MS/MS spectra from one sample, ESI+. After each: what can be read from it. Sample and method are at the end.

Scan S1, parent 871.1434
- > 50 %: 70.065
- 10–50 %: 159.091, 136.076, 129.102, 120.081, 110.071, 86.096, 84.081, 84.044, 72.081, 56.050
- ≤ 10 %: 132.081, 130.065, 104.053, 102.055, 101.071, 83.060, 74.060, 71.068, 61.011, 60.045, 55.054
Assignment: By mass alone: 159.091 C10H11N2+, 136.076 C8H10NO+, 130.065 C9H8N+, 110.071 C5H8N3+, 102.055 C4H8NO2+, 86.096 C5H12N+, 84.081 C5H10N+, 84.044 C4H6NO+, 83.060 C4H7N2+, 74.060 C3H8NO+, 72.081 C4H10N+, 70.065 C4H8N+, 60.045 C2H6NO+, 56.050 C3H6N+, 55.054 C4H7+. Possible markers: 136.076 (tyrosine immonium), 110.071 (histidine immonium), 86.096 (leucine or isoleucine immonium). Retention 296 s.

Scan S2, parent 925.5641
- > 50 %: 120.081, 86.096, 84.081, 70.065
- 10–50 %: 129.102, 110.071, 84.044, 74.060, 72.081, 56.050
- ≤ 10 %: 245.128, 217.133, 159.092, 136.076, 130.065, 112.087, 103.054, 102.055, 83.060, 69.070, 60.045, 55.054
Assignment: By mass alone: 159.092 C10H11N2+, 136.076 C8H10NO+, 130.065 C9H8N+, 110.071 C5H8N3+, 103.054 C8H7+, 102.055 C4H8NO2+, 86.096 C5H12N+, 84.081 C5H10N+, 84.044 C4H6NO+, 83.060 C4H7N2+, 74.060 C3H8NO+, 72.081 C4H10N+, 70.065 C4H8N+, 60.045 C2H6NO+, 56.050 C3H6N+, 55.054 C4H7+. Possible markers: 110.071 (histidine immonium), 86.096 (leucine or isoleucine immonium), 84.081 (lysine or pipecolate immonium). Retention 297 s.

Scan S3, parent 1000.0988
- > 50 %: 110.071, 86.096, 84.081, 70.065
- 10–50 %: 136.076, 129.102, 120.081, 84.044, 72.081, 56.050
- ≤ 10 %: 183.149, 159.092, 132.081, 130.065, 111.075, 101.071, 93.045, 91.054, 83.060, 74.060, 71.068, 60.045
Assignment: By mass alone: 159.092 C10H11N2+, 136.076 C8H10NO+, 130.065 C9H8N+, 110.071 C5H8N3+, 93.045 C5H5N2+, 91.054 C7H7+, 86.096 C5H12N+, 84.081 C5H10N+, 84.044 C4H6NO+, 83.060 C4H7N2+, 74.060 C3H8NO+, 72.081 C4H10N+, 70.065 C4H8N+, 60.045 C2H6NO+, 56.050 C3H6N+. Possible markers: 136.076 (tyrosine immonium), 110.071 (histidine immonium), 86.096 (leucine or isoleucine immonium). Retention 297 s.

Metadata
Source: Mus musculus
Instrument: Q Exactive
Study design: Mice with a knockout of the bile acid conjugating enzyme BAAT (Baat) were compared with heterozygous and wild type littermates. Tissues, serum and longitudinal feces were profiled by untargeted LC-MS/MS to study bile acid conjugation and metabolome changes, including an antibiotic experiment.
Extract: 70% methanol
Material: liver
Title: BAAT knockout mouse metabolome
